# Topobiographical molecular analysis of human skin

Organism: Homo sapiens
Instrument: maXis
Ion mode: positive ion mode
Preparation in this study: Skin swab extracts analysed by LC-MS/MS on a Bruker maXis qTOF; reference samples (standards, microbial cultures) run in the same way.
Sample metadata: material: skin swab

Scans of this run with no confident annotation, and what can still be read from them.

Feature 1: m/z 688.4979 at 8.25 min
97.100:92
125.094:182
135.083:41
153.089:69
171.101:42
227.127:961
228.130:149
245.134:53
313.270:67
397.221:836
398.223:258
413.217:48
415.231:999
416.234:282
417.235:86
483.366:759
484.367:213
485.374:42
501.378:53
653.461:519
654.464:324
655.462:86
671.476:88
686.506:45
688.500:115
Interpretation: Ion formula probably C37H70NO10+.
Peak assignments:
- 688.500 precursor
- 671.476 C37H67O10+ (NH3 lost)
- 653.461 C37H65O9+ (H2O + NH3 lost)
- 501.378 C28H53O7+
- 483.366 C28H51O6+
- 415.231 C21H35O8+
- 313.270 C19H37O3+
- 245.134 C19H17+
- 227.127 C12H19O4+
- 171.101 C9H15O3+
- 153.089 C9H13O2+
- 125.094 C8H13O+
- 97.100 C7H13+

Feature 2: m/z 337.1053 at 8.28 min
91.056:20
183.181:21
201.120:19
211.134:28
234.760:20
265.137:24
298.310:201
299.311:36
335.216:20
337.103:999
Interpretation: Ion formula probably C18H18NaO5+. Another ion of the same compound would help confirm this.

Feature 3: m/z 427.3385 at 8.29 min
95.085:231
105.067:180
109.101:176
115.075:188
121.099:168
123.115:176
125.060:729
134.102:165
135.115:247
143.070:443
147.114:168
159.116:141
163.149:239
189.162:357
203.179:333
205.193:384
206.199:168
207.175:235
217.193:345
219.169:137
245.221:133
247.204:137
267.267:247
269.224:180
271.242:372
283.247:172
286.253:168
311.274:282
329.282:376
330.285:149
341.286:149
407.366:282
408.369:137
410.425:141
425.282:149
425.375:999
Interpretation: Ion formula probably C25H47O5+. Another ion of the same compound would help confirm this. Confidence 0.75.
Peak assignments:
- 341.286 C24H37O+ (CH10O4 lost)
- 329.282 C23H37O+ (C2H10O4 lost)
- 311.274 C23H35+
- 267.267 C18H35O+
- 217.193 C16H25+
- 207.175 C14H23O+
- 205.193 C15H25+
- 203.179 C15H23+
- 189.162 C14H21+
- 163.149 C12H19+
- 159.116 C12H15+
- 143.070 C7H11O3+
- 135.115 C10H15+
- 125.060 C7H9O2+
- 123.115 C9H15+
- 121.099 C9H13+
- 115.075 C6H11O2+
- 109.101 C8H13+
- 105.067 C8H9+
- 95.085 C7H11+

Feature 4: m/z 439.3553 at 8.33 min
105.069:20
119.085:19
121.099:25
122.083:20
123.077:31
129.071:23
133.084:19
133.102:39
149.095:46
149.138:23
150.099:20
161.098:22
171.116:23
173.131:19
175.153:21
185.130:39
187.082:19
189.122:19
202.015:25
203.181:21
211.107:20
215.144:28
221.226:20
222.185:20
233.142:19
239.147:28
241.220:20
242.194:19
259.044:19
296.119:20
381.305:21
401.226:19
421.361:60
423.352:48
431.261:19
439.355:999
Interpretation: Ion formula probably C30H47O2+. A better scan would help confirm this.

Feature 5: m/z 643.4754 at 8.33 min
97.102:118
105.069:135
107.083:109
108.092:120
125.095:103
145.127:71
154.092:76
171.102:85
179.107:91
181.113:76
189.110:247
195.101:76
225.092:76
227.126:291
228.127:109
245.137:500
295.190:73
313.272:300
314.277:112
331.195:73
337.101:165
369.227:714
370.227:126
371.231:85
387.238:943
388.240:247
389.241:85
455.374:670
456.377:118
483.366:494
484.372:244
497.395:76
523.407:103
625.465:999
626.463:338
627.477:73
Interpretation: Ion formula probably C36H67O9+.
Peak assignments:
- 625.465 C36H65O8+ (H2O lost)
- 523.407 C35H55O3+
- 497.395 C33H53O3+
- 483.366 C28H51O6+
- 455.374 C27H51O5+
- 387.238 C20H35O7+
- 369.227 C20H33O6+
- 313.272 C19H37O3+
- 295.190 C17H27O4+
- 245.137 C12H21O5+
- 227.126 C12H19O4+
- 225.092 C15H13O2+
- 195.101 C11H15O3+
- 189.110 C9H17O4+
- 179.107 C11H15O2+
- 171.102 C9H15O3+
- 125.095 C8H13O+
- 107.083 C8H11+
- 105.069 C8H9+
- 97.102 C7H13+

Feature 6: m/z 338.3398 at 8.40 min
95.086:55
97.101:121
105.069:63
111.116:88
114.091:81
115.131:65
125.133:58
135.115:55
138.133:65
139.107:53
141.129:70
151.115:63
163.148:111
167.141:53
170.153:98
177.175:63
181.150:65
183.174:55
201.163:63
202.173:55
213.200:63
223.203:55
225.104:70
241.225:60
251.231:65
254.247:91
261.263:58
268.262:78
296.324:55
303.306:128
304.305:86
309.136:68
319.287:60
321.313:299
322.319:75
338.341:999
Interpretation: Likely the lipid FA 22:1 amide (C22H43NO, [M+H]+). Confidence 0.75.
Peak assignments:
- 338.341 precursor
- 321.313 C22H41O+ (NH3 lost)
- 303.306 C22H39+ (H2O + NH3 lost)
- 268.262 C17H34NO+ (C5H10 lost)
- 254.247 C16H32NO+ (C6H12 lost)
- 223.203 C15H27O+
- 183.174 C12H23O+
- 170.153 C10H20NO+
- 167.141 C11H19O+
- 163.148 C12H19+
- 135.115 C10H15+
- 125.133 C9H17+
- 114.091 C6H12NO+
- 111.116 C8H15+
- 105.069 C8H9+
- 97.101 C7H13+
- 95.086 C7H11+

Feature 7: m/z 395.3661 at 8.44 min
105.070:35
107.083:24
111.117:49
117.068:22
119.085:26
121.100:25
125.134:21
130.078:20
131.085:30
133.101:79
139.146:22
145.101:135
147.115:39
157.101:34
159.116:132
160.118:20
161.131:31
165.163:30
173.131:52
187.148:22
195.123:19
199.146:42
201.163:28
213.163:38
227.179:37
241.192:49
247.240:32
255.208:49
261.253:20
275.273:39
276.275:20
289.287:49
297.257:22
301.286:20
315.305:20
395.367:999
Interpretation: Ion formula probably C29H47+. Confidence 0.88.
Peak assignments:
- 395.367 precursor
- 315.305 C23H39+ (C6H8 lost)
- 301.286 C22H37+ (C7H10 lost)
- 297.257 C22H33+ (C7H14 lost)
- 289.287 C21H37+
- 275.273 C20H35+
- 255.208 C19H27+
- 247.240 C18H31+
- 241.192 C18H25+
- 227.179 C17H23+
- 213.163 C16H21+
- 201.163 C15H21+
- 199.146 C15H19+
- 187.148 C14H19+
- 173.131 C13H17+
- 165.163 C12H21+
- 161.131 C12H17+
- 159.116 C12H15+
- 157.101 C12H13+
- 147.115 C11H15+
- 145.101 C11H13+
- 139.146 C10H19+
- 133.101 C10H13+
- 131.085 C10H11+
- 121.100 C9H13+
- 119.085 C9H11+
- 117.068 C9H9+
- 111.117 C8H15+
- 107.083 C8H11+
- 105.070 C8H9+
Ranked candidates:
- Ikshusterol, CCC(CCC(C)C1CCC2C3C(O)C=C4CC(O)CCC4(C)C3CCC12C)C(C)C as [M+H-2H2O]+, p=19%
- Stigmast-4-ene-3,6-diol, CCC(CCC(C)C1CCC2C3CC(O)C4=CC(O)CCC4(C)C3CCC12C)C(C)C as [M+H-2H2O]+, p=4%
- CCC(CCC(C)C1CCC2C3C=CC4=CC=CCC4(C)C3CCC12C)C(C)C as [M+H]+, p=4%
- something else, p=73%

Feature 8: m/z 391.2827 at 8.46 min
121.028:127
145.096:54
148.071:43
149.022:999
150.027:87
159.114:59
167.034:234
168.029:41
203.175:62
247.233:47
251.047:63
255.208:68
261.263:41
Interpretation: Ion C24H39O4+, likely [M+H]+ of C24H38O4; structure open. Confidence 0.90.
Peak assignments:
- 255.208 C19H27+
- 167.034 C8H7O4+
- 159.114 C12H15+
- 149.022 C8H5O3+
- 121.028 C7H5O2+

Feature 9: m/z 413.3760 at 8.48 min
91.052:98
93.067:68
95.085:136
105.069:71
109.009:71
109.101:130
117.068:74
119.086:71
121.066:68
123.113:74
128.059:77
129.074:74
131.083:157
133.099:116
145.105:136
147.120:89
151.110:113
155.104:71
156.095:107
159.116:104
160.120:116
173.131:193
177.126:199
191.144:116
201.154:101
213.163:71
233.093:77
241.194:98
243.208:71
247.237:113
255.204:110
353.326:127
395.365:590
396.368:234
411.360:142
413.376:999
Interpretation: Ion formula probably C29H49O+. Confidence 0.69.
Peak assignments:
- 413.376 precursor
- 395.365 C29H47+ (H2O lost)
- 243.208 C18H27+
- 241.194 C18H25+
- 213.163 C16H21+
- 191.144 C13H19O+
- 177.126 C12H17O+
- 173.131 C13H17+
- 159.116 C12H15+
- 151.110 C10H15O+
- 133.099 C10H13+
- 131.083 C10H11+
- 121.066 C8H9O+
- 119.086 C9H11+
- 117.068 C9H9+
- 109.101 C8H13+
- 105.069 C8H9+
- 95.085 C7H11+
- 91.052 C7H7+

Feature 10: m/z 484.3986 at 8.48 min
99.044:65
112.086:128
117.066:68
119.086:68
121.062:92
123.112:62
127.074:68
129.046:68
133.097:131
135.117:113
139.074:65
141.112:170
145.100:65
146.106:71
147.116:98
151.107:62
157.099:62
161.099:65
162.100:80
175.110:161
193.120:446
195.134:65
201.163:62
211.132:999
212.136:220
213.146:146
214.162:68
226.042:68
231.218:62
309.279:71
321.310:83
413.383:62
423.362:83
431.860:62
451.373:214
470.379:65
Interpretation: Ion formula probably C28H54NO5+. A better scan would help confirm this. Confidence 0.72.
Peak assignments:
- 470.379 C27H52NO5+ (CH2 lost)
- 321.310 C22H41O+
- 309.279 C20H37O2+
- 213.146 C12H21O3+
- 211.132 C12H19O3+
- 201.163 C15H21+
- 193.120 C12H17O2+
- 175.110 C12H15O+
- 157.099 C12H13+
- 147.116 C11H15+
- 145.100 C11H13+
- 139.074 C8H11O2+
- 135.117 C10H15+
- 127.074 C7H11O2+
- 119.086 C9H11+
- 99.044 C5H7O2+

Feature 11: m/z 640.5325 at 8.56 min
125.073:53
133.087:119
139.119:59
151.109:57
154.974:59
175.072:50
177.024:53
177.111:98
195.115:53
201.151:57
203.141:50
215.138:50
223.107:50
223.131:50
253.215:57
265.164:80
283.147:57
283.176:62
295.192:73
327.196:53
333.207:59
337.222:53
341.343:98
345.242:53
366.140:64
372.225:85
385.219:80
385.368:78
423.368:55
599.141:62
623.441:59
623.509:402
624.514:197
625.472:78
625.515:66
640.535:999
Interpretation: Ion formula probably C34H74NO9+. A better scan would help confirm this.

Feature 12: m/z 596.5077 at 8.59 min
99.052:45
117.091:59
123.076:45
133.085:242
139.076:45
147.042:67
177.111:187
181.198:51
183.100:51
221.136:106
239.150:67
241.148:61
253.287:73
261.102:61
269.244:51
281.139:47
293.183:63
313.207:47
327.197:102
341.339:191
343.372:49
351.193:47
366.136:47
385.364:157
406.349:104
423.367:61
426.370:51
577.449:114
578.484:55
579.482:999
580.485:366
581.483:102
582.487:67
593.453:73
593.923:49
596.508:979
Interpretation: Ion C32H70NO8+, likely [M+NH4]+ of C32H66O8; structure open. Class: Organooxygen compounds. A better scan would help confirm this. Confidence 0.89.
Peak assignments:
- 596.508 precursor
- 579.482 C32H67O8+ (NH3 lost)
- 406.349 C22H48NO5+
- 269.244 C17H33O2+
- 253.287 C18H37+
- 183.100 C10H15O3+
- 147.042 C9H7O2+
- 139.076 C8H11O2+
- 117.091 C6H13O2+
Ranked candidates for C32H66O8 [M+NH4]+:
- CCCCCCCCCCCCCCCCCCOCCOCCOCCOCCOCCOCCOCCO, p=38%
- something else, p=62%

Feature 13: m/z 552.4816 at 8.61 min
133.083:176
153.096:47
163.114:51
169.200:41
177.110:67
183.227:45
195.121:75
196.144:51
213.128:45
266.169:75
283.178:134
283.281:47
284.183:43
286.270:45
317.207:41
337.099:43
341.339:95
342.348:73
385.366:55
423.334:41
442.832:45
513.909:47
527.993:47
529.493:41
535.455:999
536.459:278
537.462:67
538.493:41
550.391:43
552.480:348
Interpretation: Ion C30H66NO7+, likely [M+NH4]+ of C30H62O7; structure open. A better scan would help confirm this. Confidence 0.88.
Peak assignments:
- 552.480 precursor
- 535.455 C30H63O7+ (NH3 lost)
- 423.334 C22H47O7+
- 286.270 C17H36NO2+
- 195.121 C8H19O5+
Ranked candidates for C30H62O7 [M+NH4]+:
- CCCCCCCCCCCCCCCCCCOCCOCCOCCOCCOCCOCCO, p=39%
- something else, p=61%

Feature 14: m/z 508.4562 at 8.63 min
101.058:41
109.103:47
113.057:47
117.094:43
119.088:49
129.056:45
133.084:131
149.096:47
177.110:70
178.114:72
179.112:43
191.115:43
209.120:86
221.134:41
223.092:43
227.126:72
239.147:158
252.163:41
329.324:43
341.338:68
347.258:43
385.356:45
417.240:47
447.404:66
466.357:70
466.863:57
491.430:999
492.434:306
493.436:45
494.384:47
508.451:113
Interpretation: [M+NH4]+ of C28H58O6; a weak lead is 2-[2-[2-[2-(2-octadecoxyethoxy)ethoxy]ethoxy]ethoxy]ethanol, CCCCCCCCCCCCCCCCCCOCCOCCOCCOCCOCCO or something close to it. A better scan would help confirm this. Confidence 0.50.
Peak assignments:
- 508.451 precursor
- 491.430 C28H59O6+ (NH3 lost)
- 447.404 C26H55O5+ (C2H7NO lost)
- 239.147 C10H23O6+
- 149.096 C10H13O+
- 129.056 C6H9O3+
- 101.058 C5H9O2+
Ranked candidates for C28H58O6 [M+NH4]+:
- 2-[2-[2-[2-(2-octadecoxyethoxy)ethoxy]ethoxy]ethoxy]ethanol, CCCCCCCCCCCCCCCCCCOCCOCCOCCOCCOCCO, p=40%
- something else, p=60%

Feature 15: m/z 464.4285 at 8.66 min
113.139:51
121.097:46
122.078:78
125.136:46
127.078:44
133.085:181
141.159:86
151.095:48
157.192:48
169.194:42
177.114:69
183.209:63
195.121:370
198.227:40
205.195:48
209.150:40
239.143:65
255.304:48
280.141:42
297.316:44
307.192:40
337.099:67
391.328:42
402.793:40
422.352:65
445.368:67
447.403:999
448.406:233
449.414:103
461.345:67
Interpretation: [M+NH4]+ of C26H54O5; a weak lead is 2-[2-[2-(2-octadecoxyethoxy)ethoxy]ethoxy]ethanol, CCCCCCCCCCCCCCCCCCOCCOCCOCCOCCO or something close to it. Confidence 0.58.
Peak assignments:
- 447.403 C26H55O5+ (NH3 lost)
- 255.304 C18H39+
- 205.195 C15H25+
- 195.121 C8H19O5+
- 183.209 C13H27+
- 169.194 C12H25+
- 151.095 C6H15O4+
Ranked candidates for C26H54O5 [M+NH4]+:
- 2-[2-[2-(2-octadecoxyethoxy)ethoxy]ethoxy]ethanol, CCCCCCCCCCCCCCCCCCOCCOCCOCCOCCO, p=58%
- something else, p=42%

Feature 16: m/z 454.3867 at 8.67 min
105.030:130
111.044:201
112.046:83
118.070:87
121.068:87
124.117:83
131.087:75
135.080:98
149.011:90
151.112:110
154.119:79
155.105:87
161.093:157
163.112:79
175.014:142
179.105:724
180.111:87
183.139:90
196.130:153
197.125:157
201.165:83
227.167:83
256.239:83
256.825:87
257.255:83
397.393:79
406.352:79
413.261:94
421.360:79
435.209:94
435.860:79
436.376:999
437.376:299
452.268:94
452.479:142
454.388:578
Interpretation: Ion formula probably C27H52NO4+. A better scan would help confirm this. Confidence 0.70.
Peak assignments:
- 454.388 precursor
- 436.376 C27H50NO3+ (H2O lost)
- 196.130 C11H18NO2+
- 183.139 C11H19O2+
- 179.105 C11H15O2+
- 163.112 C11H15O+
- 155.105 C9H15O2+
- 151.112 C10H15O+
- 135.080 C9H11O+
- 111.044 C6H7O2+
